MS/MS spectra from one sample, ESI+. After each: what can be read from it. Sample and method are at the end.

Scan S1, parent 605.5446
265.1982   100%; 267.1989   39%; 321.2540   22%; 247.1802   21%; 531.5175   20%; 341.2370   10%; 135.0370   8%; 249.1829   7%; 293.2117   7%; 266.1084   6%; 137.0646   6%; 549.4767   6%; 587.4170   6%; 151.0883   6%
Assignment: Best ion formula, uncertain: C39H73O4+. This scan alone may not settle the call. RT 63.6 min.

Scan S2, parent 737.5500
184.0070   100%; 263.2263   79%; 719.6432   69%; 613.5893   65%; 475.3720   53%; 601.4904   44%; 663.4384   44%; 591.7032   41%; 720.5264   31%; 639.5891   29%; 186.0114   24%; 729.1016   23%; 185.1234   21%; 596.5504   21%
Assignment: Best ion formula, uncertain: C42H78N2O6P+. This scan alone may not settle the call. RT 63.3 min.

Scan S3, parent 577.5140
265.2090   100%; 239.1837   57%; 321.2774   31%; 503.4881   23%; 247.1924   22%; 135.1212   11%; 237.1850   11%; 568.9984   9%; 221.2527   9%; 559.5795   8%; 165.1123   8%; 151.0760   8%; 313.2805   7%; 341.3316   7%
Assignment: Best ion formula, uncertain: C37H69O4+. This scan alone may not settle the call. RT 63.3 min.

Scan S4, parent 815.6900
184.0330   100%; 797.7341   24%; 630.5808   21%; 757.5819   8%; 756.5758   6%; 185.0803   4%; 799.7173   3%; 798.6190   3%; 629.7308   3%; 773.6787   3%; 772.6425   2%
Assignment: Best ion formula, uncertain: C47H96N2O6P+. This scan alone may not settle the call. Much of the strong signal is not assigned to this ion. RT 64.2 min.

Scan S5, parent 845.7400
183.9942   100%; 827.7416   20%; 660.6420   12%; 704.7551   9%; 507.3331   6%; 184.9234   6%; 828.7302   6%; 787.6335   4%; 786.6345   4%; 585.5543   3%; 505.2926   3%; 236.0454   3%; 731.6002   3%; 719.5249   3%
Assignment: Best ion formula, uncertain: C49H102N2O6P+. RT 63.4 min.

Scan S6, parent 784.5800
183.9901   100% (C7H5O4P+•); 725.5153   77%; 724.5486   14%; 601.5314   9% (C43H69O+); 766.5370   5%; 599.5185   5%; 643.6519   4%; 502.5197   4%; 392.3650   4%; 185.0411   4%; 726.5302   3%; 767.6506   3%; 390.3394   3%; 446.3937   2%
Assignment: Best ion formula, uncertain: C44H83NO8P+. Likely class: Glycerophospholipids. Confidence 0.72. RT 63.9 min.

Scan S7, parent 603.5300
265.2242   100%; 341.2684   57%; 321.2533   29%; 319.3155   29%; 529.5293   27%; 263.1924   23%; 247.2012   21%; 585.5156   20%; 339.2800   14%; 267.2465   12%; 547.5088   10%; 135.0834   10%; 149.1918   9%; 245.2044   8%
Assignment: Best ion formula, uncertain: C39H71O4+. This scan alone may not settle the call. RT 62.8 min.

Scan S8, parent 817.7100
184.0127   100%; 676.6980   17%; 799.7004   15% (C47H96N2O5P+ loss of H2O); 632.6266   10%; 800.7067   9%; 758.5457   6%; 184.9693   5%; 759.5482   5%; 546.4717   4%; 703.5209   3%; 574.4928   3%
Assignment: Probably PE-Cer 45:0;O2, C47H97N2O6P, as [M+H]+. This scan alone may not settle the call. Confidence 0.71. RT 63.1 min.

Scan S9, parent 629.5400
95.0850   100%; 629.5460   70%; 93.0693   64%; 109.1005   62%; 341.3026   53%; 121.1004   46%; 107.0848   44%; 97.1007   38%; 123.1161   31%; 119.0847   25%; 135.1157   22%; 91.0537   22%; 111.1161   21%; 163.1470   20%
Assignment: Tentative formulas, best first: C36H73N2O6+ (96% of fragment height). Small ions: 163.1470 C12H19+, 135.1157 C10H15+, 123.1161 C9H15+, 121.1004 C9H13+, 119.0847 C9H11+, 111.1161 C8H15+, 109.1005 C8H13+, 107.0848 C8H11+, 97.1007 C7H13+, 95.0850 C7H11+, 93.0693 C7H9+, 91.0537 C7H7+. Often a marker: 91.0537 (benzyl or tropylium); isomers are possible. RT 63.8 min.

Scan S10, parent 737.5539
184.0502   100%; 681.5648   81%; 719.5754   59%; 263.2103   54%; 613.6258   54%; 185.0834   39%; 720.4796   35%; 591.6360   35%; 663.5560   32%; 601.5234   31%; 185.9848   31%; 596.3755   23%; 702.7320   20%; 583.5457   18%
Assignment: Best ion formula, uncertain: C42H78N2O6P+. This scan alone may not settle the call. RT 62.3 min.

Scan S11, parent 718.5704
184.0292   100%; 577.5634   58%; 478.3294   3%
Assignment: Best ion formula, uncertain: C40H81NO7P+. This scan alone may not settle the call. Confidence 0.75. RT 63.2 min.

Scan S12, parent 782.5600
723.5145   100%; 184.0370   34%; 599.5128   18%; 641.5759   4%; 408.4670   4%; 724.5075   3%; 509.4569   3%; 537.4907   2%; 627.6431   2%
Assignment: Probably PC 34:1, C42H82NO8P, as [M+Na]+. This scan alone may not settle the call. Confidence 0.90. RT 63.3 min.

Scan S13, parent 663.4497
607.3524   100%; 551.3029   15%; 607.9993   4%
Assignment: Composition C42H64O4P+; not identified further. This scan alone may not settle the call. Much of the strong signal is not assigned to this ion. RT 64.1 min.

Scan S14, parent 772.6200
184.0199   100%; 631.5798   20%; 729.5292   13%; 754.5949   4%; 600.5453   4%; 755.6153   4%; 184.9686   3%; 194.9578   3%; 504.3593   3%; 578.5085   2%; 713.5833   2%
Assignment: Best ion formula, uncertain: C44H87NO7P+. This scan alone may not settle the call. Much of the strong signal is not assigned to this ion. RT 62.5 min.

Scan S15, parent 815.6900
184.0366   100% (C4H11NO5P+); 797.7248   29%; 630.5876   17%; 477.4719   6%; 798.7066   5%; 476.4088   5%; 392.3560   4%; 496.4578   4%; 184.8894   3%; 393.3157   3%; 756.6271   3%; 757.6481   3%; 495.4670   2%; 629.6118   2%
Assignment: A weak lead: SM 42:1;O2, C47H96N2O6P, [M]+. This scan alone may not settle the call. Confidence 0.61. RT 62.9 min.

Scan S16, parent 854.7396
579.5695   100% (C38H75O3+); 553.4909   52%; 837.6674   21%; 581.5148   14%; 580.2525   4%
Assignment: Best ion formula, uncertain: C51H100NO8+. RT 63.9 min.

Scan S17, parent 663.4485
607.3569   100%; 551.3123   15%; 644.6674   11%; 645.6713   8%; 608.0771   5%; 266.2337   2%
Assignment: Composition C42H64O4P+; not identified further. This scan alone may not settle the call. Much of the strong signal is not assigned to this ion. RT 63.0 min.

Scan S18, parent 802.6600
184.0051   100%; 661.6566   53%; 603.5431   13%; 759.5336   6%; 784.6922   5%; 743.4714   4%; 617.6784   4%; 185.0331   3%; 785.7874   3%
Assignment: Best ion formula, uncertain: C46H93NO7P+. This scan alone may not settle the call. Much of the strong signal is not assigned to this ion. RT 62.1 min.

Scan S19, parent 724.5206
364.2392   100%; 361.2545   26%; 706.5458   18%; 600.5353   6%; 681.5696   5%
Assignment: Tentative formulas, best first: C41H75NO7P+ (61% of fragment height). RT 63.5 min.

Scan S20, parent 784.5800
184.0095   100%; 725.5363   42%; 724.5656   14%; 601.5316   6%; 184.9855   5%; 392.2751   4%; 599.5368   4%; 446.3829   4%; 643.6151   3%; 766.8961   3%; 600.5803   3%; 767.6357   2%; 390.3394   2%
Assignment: Best ion formula, uncertain: C44H83NO8P+. This scan alone may not settle the call. RT 62.8 min.

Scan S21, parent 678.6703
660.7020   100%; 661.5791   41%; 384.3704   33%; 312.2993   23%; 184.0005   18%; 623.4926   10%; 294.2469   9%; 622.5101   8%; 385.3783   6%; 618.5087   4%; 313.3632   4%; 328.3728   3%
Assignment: Best ion formula, uncertain: C44H88NO3+. This scan alone may not settle the call. RT 63.2 min.

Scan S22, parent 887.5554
627.5499   100% (C38H75O6+); 282.9591   49%; 605.6201   23% (C41H81O2+); 602.4772   17%; 603.3834   9%; 601.5372   6% (C36H73O6+); 604.5153   6%; 281.1874   5% (C20H25O+); 628.7012   5%; 869.9415   4%; 343.4067   4%; 341.3036   3%; 870.7870   3%; 576.4769   3%
Assignment: C45H85NaO13P+; most likely C45H85O13P as [M+Na]+. No structure assigned. Likely class: Glycerophospholipids. This scan alone may not settle the call. Confidence 0.93. RT 63.7 min.

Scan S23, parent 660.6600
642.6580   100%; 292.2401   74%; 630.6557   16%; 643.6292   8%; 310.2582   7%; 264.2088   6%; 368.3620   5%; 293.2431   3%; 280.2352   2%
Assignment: Best ion formula, uncertain: C44H86NO2+. This scan alone may not settle the call. RT 63.1 min.

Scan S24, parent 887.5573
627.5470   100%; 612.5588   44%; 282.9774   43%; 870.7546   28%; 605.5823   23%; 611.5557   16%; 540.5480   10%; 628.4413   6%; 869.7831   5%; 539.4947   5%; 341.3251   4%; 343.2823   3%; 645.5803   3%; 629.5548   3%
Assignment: Best ion formula, uncertain: C45H85NaO13P+. This scan alone may not settle the call. RT 62.6 min.

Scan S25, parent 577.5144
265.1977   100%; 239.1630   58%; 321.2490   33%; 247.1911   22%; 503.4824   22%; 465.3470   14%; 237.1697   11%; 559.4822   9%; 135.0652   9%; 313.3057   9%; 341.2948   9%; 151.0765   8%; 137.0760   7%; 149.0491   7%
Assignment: Composition C37H69O4+; not identified further. This scan alone may not settle the call. RT 62.2 min.

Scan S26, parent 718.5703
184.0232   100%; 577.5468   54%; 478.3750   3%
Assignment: Best ion formula, uncertain: C40H81NO7P+. RT 62.2 min.

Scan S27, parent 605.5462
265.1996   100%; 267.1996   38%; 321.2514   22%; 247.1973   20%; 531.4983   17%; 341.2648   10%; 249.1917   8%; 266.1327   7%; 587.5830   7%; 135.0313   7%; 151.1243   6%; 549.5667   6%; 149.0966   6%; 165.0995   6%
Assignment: Composition C39H73O4+; not identified further. This scan alone may not settle the call. RT 62.5 min.

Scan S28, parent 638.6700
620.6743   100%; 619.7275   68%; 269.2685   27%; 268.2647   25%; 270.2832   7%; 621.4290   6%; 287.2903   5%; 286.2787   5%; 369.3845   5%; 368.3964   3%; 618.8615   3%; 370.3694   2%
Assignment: Best ion formula, uncertain: C42H86NO2+. The selected precursor is its M+2 isotope peak. RT 62.7 min.

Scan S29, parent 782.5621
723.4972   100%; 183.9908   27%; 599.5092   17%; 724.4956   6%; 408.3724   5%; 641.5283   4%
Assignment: Best ion formula, uncertain: C42H82NNaO8P+. RT 62.2 min.

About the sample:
Organism: Homo sapiens
MS platform: LTQ Orbitrap Velos
Study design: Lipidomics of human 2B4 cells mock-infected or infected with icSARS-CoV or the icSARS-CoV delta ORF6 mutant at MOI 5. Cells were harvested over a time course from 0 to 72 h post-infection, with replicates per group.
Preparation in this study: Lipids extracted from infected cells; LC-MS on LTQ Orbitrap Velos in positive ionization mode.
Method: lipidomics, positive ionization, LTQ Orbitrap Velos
Dose: MOI 5
Strain: 2B4
Treatment: icSARS-CoV delta ORF6 mutant infection
Time: 12 h post-infection
Material: cells
Dataset: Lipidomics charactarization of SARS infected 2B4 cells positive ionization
